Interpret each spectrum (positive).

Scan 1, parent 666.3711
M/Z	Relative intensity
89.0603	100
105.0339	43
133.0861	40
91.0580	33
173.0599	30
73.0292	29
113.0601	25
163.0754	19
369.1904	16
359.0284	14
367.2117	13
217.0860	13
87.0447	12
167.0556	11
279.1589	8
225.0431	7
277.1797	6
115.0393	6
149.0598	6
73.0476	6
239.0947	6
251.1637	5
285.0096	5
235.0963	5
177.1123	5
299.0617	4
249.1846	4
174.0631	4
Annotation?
By mass alone: 115.0393 C5H7O3+, 113.0601 C6H9O2+, 89.0603 C4H9O2+, 87.0447 C4H7O2+, 73.0292 C3H5O2+. Formula: undetermined. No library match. RT = 7.4 min

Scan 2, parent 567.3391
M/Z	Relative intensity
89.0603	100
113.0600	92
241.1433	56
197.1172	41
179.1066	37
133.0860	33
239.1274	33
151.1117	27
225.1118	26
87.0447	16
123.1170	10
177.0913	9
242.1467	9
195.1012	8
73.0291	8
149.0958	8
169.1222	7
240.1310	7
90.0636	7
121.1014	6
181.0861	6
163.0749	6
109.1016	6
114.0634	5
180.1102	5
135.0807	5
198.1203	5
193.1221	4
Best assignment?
By mass alone: 123.1170 C9H15+, 121.1014 C9H13+, 113.0600 C6H9O2+, 109.1016 C8H13+, 89.0603 C4H9O2+, 87.0447 C4H7O2+, 73.0291 C3H5O2+. Formula: undetermined. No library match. RT = 7.4 min

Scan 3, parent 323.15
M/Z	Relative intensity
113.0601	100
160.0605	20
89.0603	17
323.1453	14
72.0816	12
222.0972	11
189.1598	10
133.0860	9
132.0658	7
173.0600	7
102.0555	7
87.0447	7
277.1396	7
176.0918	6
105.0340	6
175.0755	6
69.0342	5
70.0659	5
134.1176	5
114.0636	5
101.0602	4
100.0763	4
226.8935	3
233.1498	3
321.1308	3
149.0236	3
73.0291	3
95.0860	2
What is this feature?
By mass alone: 132.0658 C5H10NO3+, 113.0601 C6H9O2+, 102.0555 C4H8NO2+, 89.0603 C4H9O2+, 87.0447 C4H7O2+, 72.0816 C4H10N+, 70.0659 C4H8N+, 69.0342 C4H5O+. Formula: undetermined. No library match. RT = 7.4 min

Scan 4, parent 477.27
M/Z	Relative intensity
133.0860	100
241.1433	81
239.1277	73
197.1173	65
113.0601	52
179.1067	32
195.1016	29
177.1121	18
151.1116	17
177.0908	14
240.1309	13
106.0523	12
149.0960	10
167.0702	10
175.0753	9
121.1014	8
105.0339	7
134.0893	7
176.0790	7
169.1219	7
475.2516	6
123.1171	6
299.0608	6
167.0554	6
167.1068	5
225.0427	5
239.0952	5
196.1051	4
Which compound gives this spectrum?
By mass alone: 123.1171 C9H15+, 121.1014 C9H13+, 113.0601 C6H9O2+. Formula: undetermined. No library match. RT = 7.4 min

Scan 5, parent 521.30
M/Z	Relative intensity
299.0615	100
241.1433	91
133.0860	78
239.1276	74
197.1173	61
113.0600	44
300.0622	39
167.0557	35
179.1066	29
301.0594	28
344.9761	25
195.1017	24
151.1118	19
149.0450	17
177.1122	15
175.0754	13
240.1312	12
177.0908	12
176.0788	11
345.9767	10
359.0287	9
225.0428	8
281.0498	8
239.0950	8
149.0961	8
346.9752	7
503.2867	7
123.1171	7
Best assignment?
By mass alone: 123.1171 C9H15+, 113.0600 C6H9O2+. Formula: undetermined. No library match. RT = 7.5 min

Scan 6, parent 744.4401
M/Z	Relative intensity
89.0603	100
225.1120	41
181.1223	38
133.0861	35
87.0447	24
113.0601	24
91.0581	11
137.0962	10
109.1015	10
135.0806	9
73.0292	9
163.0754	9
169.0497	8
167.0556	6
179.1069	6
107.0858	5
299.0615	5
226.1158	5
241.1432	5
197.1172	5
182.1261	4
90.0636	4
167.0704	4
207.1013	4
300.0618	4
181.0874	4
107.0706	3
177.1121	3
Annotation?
By mass alone: 113.0601 C6H9O2+, 109.1015 C8H13+, 107.0858 C8H11+, 89.0603 C4H9O2+, 87.0447 C4H7O2+, 73.0292 C3H5O2+. Formula: undetermined. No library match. RT = 7.5 min

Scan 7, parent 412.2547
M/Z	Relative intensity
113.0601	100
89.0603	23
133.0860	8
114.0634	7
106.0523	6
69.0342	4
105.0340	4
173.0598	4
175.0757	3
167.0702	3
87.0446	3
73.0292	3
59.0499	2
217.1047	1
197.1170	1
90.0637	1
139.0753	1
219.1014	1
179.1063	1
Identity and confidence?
By mass alone: 113.0601 C6H9O2+, 89.0603 C4H9O2+. Formula: undetermined. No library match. RT = 7.5 min

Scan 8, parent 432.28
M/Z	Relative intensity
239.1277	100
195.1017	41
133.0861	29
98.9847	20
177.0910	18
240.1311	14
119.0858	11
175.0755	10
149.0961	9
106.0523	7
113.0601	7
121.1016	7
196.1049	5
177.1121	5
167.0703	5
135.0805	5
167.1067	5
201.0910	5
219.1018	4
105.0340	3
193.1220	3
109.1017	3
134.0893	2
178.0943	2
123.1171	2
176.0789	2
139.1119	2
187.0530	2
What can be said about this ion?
By mass alone: 121.1016 C9H13+, 119.0858 C9H11+, 113.0601 C6H9O2+. Formula: undetermined. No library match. RT = 7.5 min

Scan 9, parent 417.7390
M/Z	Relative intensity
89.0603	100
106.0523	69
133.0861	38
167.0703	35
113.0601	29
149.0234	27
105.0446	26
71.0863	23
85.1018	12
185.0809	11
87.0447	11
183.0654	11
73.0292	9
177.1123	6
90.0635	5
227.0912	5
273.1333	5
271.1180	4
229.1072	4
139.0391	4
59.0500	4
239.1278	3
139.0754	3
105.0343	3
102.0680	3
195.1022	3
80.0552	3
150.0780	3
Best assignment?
By mass alone: 113.0601 C6H9O2+, 89.0603 C4H9O2+, 87.0447 C4H7O2+, 85.1018 C6H13+, 73.0292 C3H5O2+, 71.0863 C5H11+. Formula: undetermined. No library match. RT = 7.5 min

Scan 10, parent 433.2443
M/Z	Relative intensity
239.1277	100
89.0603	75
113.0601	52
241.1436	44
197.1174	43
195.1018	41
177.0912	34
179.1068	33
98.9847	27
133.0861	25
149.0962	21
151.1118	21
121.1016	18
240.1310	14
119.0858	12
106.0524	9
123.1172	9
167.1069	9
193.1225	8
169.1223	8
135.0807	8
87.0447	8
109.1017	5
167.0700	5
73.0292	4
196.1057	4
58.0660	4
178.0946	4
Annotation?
By mass alone: 123.1172 C9H15+, 121.1016 C9H13+, 119.0858 C9H11+, 113.0601 C6H9O2+, 109.1017 C8H13+, 89.0603 C4H9O2+, 87.0447 C4H7O2+. Formula: undetermined. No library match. RT = 7.5 min

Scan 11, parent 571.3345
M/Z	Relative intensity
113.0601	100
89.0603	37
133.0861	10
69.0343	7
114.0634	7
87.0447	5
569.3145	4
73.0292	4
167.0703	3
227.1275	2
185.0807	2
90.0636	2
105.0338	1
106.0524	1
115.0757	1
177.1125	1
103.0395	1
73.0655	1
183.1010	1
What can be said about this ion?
By mass alone: 113.0601 C6H9O2+, 89.0603 C4H9O2+, 69.0343 C4H5O+. Formula: undetermined. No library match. RT = 7.5 min

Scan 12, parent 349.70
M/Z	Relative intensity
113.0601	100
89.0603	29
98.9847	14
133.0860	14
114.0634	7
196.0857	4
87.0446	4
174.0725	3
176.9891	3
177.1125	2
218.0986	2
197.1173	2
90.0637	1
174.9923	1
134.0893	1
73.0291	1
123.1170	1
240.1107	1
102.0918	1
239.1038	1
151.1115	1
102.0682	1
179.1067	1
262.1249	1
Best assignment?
By mass alone: 113.0601 C6H9O2+, 89.0603 C4H9O2+. Formula: undetermined. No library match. RT = 7.5 min

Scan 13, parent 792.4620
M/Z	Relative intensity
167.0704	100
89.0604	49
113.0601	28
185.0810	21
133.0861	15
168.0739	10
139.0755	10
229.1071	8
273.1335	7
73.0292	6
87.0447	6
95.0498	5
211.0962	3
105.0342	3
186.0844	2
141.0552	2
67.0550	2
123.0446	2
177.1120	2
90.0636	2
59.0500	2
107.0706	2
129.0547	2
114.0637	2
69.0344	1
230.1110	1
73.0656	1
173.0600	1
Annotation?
By mass alone: 113.0601 C6H9O2+, 95.0498 C6H7O+, 89.0604 C4H9O2+, 87.0447 C4H7O2+, 73.0292 C3H5O2+. Formula: undetermined. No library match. RT = 7.5 min

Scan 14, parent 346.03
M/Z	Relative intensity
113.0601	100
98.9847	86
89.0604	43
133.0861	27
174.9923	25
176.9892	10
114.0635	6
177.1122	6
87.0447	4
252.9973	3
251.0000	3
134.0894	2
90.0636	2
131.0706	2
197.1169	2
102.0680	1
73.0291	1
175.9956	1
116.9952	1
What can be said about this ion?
By mass alone: 113.0601 C6H9O2+, 89.0604 C4H9O2+. Formula: undetermined. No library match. RT = 7.5 min

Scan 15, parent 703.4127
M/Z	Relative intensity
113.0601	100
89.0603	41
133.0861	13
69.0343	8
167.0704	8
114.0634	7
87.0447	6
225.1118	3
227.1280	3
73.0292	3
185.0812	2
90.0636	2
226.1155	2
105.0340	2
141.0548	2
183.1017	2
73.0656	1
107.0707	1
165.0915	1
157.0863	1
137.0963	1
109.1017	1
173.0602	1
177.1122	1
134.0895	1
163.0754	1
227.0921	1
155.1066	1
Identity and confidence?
By mass alone: 113.0601 C6H9O2+, 89.0603 C4H9O2+, 87.0447 C4H7O2+, 69.0343 C4H5O+. Formula: undetermined. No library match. RT = 7.5 min

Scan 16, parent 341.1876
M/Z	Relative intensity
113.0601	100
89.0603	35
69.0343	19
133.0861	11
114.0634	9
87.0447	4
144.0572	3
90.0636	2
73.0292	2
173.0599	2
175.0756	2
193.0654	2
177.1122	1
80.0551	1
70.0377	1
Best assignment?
By mass alone: 113.0601 C6H9O2+, 89.0603 C4H9O2+, 69.0343 C4H5O+. Formula: undetermined. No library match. RT = 7.6 min

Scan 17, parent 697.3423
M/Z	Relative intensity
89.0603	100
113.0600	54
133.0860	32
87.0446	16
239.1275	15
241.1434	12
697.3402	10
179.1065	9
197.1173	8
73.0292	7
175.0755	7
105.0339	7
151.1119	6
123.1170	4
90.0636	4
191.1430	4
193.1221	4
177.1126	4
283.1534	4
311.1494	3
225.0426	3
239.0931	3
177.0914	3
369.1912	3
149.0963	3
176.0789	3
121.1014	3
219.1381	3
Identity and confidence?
By mass alone: 113.0600 C6H9O2+, 89.0603 C4H9O2+, 87.0446 C4H7O2+, 73.0292 C3H5O2+. Formula: undetermined. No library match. RT = 7.6 min

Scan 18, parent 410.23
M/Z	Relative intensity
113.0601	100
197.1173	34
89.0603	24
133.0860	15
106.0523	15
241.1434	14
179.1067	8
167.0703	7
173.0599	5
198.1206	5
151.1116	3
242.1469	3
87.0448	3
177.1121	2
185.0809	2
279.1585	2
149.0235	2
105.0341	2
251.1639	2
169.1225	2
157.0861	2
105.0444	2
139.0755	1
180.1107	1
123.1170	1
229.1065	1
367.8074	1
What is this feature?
By mass alone: 113.0601 C6H9O2+, 89.0603 C4H9O2+. Formula: undetermined. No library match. RT = 7.6 min

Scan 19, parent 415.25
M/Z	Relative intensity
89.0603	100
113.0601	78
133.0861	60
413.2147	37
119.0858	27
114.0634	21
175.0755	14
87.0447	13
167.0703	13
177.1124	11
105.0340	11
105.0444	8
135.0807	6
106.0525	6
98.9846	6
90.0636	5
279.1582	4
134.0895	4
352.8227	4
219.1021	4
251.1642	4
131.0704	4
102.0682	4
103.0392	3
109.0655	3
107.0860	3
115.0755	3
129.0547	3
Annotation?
By mass alone: 119.0858 C9H11+, 113.0601 C6H9O2+, 89.0603 C4H9O2+, 87.0447 C4H7O2+. Formula: undetermined. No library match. RT = 7.6 min

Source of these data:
Species: Theonella swinhoei
Acquired on: Q Exactive
Preparation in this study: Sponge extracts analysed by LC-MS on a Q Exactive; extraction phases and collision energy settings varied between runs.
Study: Theonella swinhoei (white chemotype)
MassIVE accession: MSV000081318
